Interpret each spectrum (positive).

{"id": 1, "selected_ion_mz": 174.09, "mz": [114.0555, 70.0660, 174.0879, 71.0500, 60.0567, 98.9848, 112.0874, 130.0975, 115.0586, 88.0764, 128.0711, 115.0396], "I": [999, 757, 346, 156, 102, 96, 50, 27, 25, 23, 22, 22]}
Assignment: Fragments with one fitting formula: 71.0500 C4H7O+, 70.0660 C4H8N+. Formula: undetermined. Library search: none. RT = 12.9 min

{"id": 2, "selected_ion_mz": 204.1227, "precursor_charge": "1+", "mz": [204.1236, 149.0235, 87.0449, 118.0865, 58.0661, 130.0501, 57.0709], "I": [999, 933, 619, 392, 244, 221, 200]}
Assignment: Fragments with one fitting formula: 130.0501 C5H8NO3+, 118.0865 C5H12NO2+, 87.0449 C4H7O2+, 58.0661 C3H8N+, 57.0709 C4H9+. Formula: undetermined. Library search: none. RT = 12.9 min

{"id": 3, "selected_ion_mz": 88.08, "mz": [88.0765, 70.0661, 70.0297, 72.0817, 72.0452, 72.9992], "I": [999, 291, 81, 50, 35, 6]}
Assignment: Formula: undetermined. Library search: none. RT = 12.9 min

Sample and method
Organism or sample type: Geodermatophilaceae_bacterium
Mass spectrometer: Q Exactive
Preparation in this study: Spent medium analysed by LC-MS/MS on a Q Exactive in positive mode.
Sample: treatment: bacterial isolate incubation in plant exudates; strain: URHA0031; method: Q Exactive, positive mode, LC-MS/MS; material: spent medium
Title: Avena isolates exudates uptake
